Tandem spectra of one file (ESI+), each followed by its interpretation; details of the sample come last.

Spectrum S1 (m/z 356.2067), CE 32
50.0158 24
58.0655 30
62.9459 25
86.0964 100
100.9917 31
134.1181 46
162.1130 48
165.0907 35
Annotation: Ranked ion formulas (unconfirmed): C18H30NO6+ 0.86. Low-mass fragments fit 162.1130 C7H16NO3+, 134.1181 C6H16NO2+, 86.0964 C5H12N+, 58.0655 C3H8N+. Possible markers: 86.0964 (leucine or isoleucine immonium). Retention 13.7 min.

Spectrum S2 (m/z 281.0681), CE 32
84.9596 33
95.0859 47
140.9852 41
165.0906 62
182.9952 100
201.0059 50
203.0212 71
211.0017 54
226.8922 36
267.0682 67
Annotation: Mass differences fit C6H6 to 203.0212. Low-mass fragments fit 95.0859 C7H11+. The spectrum may be mixed. Retention 13.4 min.

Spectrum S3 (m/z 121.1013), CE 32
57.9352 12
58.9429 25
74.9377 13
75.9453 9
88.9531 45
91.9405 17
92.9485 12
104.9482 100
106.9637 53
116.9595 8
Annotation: Ion formula C9H13+; adduct and structure open. Possibly formed in the source. Some main peaks are unassigned, so the spectrum may be mixed. The spectrum may be mixed. Retention 13.4 min.

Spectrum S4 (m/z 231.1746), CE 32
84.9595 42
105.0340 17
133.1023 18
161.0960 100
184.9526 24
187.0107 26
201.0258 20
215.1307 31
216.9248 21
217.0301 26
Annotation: No confident match or formula. The spectrum may be mixed. Retention 14.2 min.

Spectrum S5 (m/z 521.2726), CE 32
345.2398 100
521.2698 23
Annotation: Tentative composition C26H42NaO9+. Confidence 0.88. Retention 13.2 min.

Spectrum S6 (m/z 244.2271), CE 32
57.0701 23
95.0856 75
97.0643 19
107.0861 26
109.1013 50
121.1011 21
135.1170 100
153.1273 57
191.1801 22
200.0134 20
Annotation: Likely formula C14H26O2 ([M+NH4]+, ion C14H30NO2+). Confidence 0.74. The spectrum may be mixed. Retention 13.4 min.
Ranked candidates for C14H26O2 [M+NH4]+: 2,4,7,9-Tetramethyl-5-decyne-4,7-diol, CC(C)CC(C)(O)C#CC(C)(O)CC(C)C: 0.19; 1,1-Diethoxy-3,7-dimethyl-2,6-octadiene, CCOC(C=C(C)CCC=C(C)C)OCC: 0.09; not listed: 0.72

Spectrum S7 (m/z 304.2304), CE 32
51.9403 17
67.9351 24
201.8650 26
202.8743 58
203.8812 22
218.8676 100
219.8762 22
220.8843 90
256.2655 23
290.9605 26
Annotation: Unassigned. The spectrum may be mixed. Retention 13.2 min.

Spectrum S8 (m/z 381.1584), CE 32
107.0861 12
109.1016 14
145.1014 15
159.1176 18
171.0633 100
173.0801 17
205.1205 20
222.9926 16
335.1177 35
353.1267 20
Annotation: Mass differences fit C2H6O to 335.1177. Low-mass fragments fit 145.1014 C11H13+, 109.1016 C8H13+, 107.0861 C8H11+. The spectrum may be mixed. Retention 14.0 min.

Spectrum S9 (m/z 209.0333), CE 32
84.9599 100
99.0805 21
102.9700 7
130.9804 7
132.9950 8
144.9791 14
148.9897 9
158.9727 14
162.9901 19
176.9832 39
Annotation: Likely inorganic or metal-containing ion. Confidence 0.80. The spectrum may be mixed. Retention 13.1 min.

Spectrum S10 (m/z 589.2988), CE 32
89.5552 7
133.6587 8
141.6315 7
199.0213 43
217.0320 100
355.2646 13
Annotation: Peaks explained: 217.0320 C6H10NaO7+, 199.0213 C6H8NaO6+. Likely formula C30H46O10 ([M+Na]+, ion C30H46NaO10+). Confidence 0.85. Retention 13.1 min.

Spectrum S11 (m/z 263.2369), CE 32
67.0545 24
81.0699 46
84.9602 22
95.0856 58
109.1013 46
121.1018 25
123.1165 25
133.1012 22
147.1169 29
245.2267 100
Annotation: Ranked ion formulas (unconfirmed): C18H31O+ 0.96. Assuming C18H31O+: peaks explained: 245.2267 C18H29+, 95.0856 C7H11+, 81.0699 C6H9+. Mass differences fit H2O to 245.2267. The spectrum may be mixed. Retention 14.2 min.

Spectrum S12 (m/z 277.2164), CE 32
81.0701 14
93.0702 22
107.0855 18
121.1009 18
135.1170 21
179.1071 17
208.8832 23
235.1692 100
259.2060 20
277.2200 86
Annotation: Ranked ion formulas (unconfirmed): C18H29O2+ 0.91. Mass differences fit C3H6 to 235.1692. Low-mass fragments fit 135.1170 C10H15+, 121.1009 C9H13+, 107.0855 C8H11+, 93.0702 C7H9+, 81.0701 C6H9+. The spectrum may be mixed. Retention 14.0 min.

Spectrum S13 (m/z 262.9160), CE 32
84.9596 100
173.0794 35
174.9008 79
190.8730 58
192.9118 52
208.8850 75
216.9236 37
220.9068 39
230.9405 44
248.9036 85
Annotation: Likely inorganic or metal-containing ion. Confidence 0.80. The spectrum may be mixed. Retention 13.8 min.

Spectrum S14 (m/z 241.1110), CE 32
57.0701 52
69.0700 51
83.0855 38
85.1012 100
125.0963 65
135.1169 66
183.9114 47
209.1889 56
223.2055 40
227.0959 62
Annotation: Low-mass fragments fit 135.1169 C10H15+, 125.0963 C8H13O+, 85.1012 C6H13+, 83.0855 C6H11+, 69.0700 C5H9+, 57.0701 C4H9+. The spectrum may be mixed. Retention 13.4 min.

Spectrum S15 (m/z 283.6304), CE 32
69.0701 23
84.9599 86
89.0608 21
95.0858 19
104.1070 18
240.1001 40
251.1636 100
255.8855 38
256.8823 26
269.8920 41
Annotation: Low-mass fragments fit 69.0701 C5H9+. The spectrum may be mixed. Retention 13.6 min.

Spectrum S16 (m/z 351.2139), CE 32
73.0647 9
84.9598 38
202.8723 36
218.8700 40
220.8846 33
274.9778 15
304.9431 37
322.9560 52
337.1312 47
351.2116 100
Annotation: Low-mass fragments fit 73.0647 C4H9O+. The spectrum may be mixed. Retention 13.9 min.

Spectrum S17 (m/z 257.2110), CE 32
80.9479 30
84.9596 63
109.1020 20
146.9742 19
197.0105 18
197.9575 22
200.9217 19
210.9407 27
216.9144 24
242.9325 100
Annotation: Tentative composition C15H29O3+. This spectrum alone may not be enough to confirm it. Some main peaks are unassigned, so the spectrum may be mixed. The spectrum may be mixed. Retention 13.7 min.

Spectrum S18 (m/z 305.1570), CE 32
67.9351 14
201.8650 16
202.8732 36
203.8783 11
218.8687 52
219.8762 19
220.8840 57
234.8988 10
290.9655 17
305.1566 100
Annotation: No confident match or formula. The spectrum may be mixed. Retention 14.0 min.

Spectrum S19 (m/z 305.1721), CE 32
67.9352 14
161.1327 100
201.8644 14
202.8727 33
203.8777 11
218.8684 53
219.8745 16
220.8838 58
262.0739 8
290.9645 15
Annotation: Tentative composition C16H26NaO4+. Another ion of the same compound would help confirm this. The spectrum may be mixed. Retention 13.5 min.

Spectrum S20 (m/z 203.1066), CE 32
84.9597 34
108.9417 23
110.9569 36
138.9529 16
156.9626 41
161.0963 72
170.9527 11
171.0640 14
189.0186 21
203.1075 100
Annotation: Tentative composition C13H15O2+. Retention 13.8 min.

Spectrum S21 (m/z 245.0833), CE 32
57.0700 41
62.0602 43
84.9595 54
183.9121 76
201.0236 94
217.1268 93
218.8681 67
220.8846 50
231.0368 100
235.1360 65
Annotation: Low-mass fragments fit 57.0700 C4H9+. The spectrum may be mixed. Retention 13.3 min.

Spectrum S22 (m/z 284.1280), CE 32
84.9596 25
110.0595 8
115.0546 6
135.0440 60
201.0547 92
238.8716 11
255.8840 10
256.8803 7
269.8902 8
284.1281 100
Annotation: Ranked ion formulas (unconfirmed): C17H18NO3+ 0.93. The first would be C17H17NO3 as [M+H]+. Assuming C17H18NO3+: fragments: 201.0547 C12H9O3+, 135.0440 C8H7O2+, 110.0595 C6H8NO+. Retention 13.2 min.

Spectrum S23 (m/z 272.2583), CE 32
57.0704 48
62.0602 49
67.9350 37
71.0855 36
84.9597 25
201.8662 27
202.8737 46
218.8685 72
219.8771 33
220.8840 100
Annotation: Ion formula C16H34NO2+; adduct and structure open. The spectrum may be mixed. Retention 13.4 min.

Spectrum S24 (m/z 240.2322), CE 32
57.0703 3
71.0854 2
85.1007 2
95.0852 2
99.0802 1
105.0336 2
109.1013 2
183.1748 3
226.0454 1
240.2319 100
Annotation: Tentative composition C15H30NO+. Confidence 0.75. The spectrum may be mixed. Retention 13.5 min.
Ranked candidates for C15H31NO2 [M+H-H2O]+: Lauric isopropanolamide, CCCCCCCCCCCC(=O)NCC(C)O: 0.20; not listed: 0.80

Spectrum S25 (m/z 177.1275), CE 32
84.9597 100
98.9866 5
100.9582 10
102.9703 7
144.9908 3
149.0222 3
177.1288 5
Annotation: Ion formula C12H17O+; adduct and structure open. Another ion of the same compound would help confirm this. Some main peaks are unassigned, so the spectrum may be mixed. The spectrum may be mixed. Retention 13.3 min.

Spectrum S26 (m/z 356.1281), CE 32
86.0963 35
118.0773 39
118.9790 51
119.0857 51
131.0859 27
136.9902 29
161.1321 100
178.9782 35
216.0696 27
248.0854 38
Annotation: Likely iron adduct ion: FeC16H28O5+. Confidence 0.57. Retention 13.5 min.

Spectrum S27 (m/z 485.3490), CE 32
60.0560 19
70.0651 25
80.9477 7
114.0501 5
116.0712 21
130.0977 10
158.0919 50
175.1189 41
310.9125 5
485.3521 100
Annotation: Low-mass fragments fit 130.0977 C5H12N3O+, 70.0651 C4H8N+. Possible markers: 70.0651 (proline immonium). Retention 13.9 min.

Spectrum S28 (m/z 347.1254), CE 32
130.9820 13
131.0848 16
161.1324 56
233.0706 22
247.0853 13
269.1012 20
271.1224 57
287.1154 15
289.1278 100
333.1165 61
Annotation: Low-mass fragments fit 161.1324 C12H17+. Retention 13.5 min.

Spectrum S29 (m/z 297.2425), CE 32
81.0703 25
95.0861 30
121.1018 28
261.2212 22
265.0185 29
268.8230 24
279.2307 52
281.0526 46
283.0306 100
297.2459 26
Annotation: Ion formula C18H33O3+; adduct and structure open. The spectrum may be mixed. Retention 14.3 min.

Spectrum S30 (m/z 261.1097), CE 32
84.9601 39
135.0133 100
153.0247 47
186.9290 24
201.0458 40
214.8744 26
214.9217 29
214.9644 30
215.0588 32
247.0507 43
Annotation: Unassigned. The spectrum may be mixed. Retention 14.2 min.

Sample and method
Organism: Homo sapiens
Instrument: Thermo Q Exactive HF-X Orbitrap
Run type: standard
Material: NIST SRM 1950 blood plasma
Sample: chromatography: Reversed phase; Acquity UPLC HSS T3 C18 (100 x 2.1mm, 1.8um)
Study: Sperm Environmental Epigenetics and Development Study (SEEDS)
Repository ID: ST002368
